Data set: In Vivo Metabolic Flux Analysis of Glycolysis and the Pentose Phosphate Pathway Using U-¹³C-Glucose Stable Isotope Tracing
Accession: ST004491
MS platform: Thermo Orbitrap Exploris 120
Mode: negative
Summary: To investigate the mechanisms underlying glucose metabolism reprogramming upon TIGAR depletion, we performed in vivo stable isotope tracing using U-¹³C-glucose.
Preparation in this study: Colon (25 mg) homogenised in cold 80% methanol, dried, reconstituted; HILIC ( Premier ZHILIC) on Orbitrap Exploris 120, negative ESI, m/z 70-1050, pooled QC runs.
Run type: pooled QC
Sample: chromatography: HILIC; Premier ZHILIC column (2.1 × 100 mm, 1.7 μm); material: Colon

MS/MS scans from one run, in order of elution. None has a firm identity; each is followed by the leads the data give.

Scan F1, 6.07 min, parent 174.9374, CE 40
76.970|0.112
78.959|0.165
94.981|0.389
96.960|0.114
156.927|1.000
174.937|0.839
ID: Reads as inorganic or metal-containing ion.

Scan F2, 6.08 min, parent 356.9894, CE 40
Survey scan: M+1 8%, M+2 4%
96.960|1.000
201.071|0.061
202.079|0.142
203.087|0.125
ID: Composition C8H11N2O10P2-; not identified further. This ion alone may not settle the call.

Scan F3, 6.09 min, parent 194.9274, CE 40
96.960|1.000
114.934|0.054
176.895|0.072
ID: Reads as inorganic or metal-containing ion.

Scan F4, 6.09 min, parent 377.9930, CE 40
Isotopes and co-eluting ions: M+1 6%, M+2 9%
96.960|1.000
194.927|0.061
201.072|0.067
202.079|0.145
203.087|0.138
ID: Likely copper adduct ion: CuC14H16O6Cl-.

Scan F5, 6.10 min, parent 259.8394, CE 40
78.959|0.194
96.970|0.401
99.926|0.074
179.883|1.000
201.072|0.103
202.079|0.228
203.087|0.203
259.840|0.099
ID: Reads as inorganic or metal-containing ion.

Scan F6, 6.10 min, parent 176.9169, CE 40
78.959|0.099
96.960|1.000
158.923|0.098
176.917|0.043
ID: Reads as inorganic or metal-containing ion.

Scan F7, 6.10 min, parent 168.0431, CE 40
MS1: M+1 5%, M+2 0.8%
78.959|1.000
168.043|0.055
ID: C4H11NO4P-; most likely C4H12NO4P as [M-H]-. No structure assigned. This scan alone may not settle the call.
Fragment ions: 78.959 = O3P- (C4H11NO lost) | 168.043 = C4H11NO4P- precursor
Candidates for C4H12NO4P [M-H]-, with the chance of each: Demanyl phosphate, CN(C)CCOP(=O)(O)O: 0.33 | (2-amino-2-methylpropyl) dihydrogen phosphate, CC(C)(N)COP(=O)(O)O: 0.03 | something else: 0.64

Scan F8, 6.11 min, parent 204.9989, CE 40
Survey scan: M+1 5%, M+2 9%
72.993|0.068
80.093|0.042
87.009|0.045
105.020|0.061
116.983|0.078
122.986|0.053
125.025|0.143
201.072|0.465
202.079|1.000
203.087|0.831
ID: Best ion formula, uncertain: C6H5O8-. Some main peaks are unassigned, so the spectrum may be mixed.

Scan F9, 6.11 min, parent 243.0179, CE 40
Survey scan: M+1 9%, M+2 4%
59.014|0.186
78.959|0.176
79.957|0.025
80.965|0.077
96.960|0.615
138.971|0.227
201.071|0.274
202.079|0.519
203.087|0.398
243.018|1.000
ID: C6H11O8S-; most likely C6H12O8S as [M-H]-. No structure assigned.

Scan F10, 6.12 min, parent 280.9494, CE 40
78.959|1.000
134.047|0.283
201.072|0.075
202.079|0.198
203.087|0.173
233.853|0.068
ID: Reads as multiply charged ion. This ion alone may not settle the call. The spectrum may be mixed.

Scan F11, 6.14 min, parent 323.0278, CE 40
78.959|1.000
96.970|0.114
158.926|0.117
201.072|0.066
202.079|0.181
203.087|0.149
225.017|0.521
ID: Tentatively Uridine monophosphate, O=c1nc(O)ccn1C1OC(COP(=O)(O)O)C(O)C1O (C9H13N2O9P, [M-H]-). The spectrum may be mixed.
Fragment ions: 78.959 = O3P- | 96.970 = H2O4P- | 225.017 = C6H10O7P- (C3H2N2O2 lost)

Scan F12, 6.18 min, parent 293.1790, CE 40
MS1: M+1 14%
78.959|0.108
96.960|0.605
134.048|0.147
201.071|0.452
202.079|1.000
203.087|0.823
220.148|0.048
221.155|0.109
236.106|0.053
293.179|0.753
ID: Likely copper adduct ion: CuC14H32NO-.

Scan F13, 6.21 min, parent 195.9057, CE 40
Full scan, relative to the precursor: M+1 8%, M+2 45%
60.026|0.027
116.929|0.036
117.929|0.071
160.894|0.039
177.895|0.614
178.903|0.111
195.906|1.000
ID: Reads as inorganic or metal-containing ion.

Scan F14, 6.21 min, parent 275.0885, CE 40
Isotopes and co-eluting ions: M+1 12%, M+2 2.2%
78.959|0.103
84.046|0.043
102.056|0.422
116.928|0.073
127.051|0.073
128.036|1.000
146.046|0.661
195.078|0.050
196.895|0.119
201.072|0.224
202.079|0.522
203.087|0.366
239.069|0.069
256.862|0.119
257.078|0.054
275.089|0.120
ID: Likely .gamma.-Glutamyl-L-glutamic Acid, NC(CCC(=O)NC(CCC(=O)O)C(=O)O)C(=O)O (C10H16N2O7, [M-H]-). Class: Carboxylic acids and derivatives.
Fragment ions: 84.046 = C4H6NO- (C6H9NO6 lost) | 102.056 = C4H8NO2- (piece *CCC(N)C(=O)O) | 127.051 = C5H7N2O2- (C5H8O5 lost) | 128.036 = C5H6NO3- (piece *C(=O)CCC(N)C(=O)O) | 146.046 = C5H8NO4- (piece *NC(CCC(=O)O)C(=O)O) | 195.078 = C9H11N2O3- (CH4O4 lost) | 257.078 = C10H13N2O6- (H2O lost) | 275.089 = C10H15N2O7- precursor
Candidates for C10H16N2O7 [M-H]-, with the chance of each: .gamma.-Glutamyl-L-glutamic Acid, NC(CCC(=O)NC(CCC(=O)O)C(=O)O)C(=O)O: 0.76 | Glu-glu, NC(CCC(=O)O)C(=O)NC(CCC(=O)O)C(=O)O: 0.17 | something else: 0.07

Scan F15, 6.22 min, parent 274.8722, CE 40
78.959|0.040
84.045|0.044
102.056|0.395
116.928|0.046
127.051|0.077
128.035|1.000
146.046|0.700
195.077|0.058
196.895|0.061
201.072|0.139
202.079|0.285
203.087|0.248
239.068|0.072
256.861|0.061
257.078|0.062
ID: Reads as inorganic or metal-containing ion. This scan alone may not settle the call. The spectrum may be mixed.
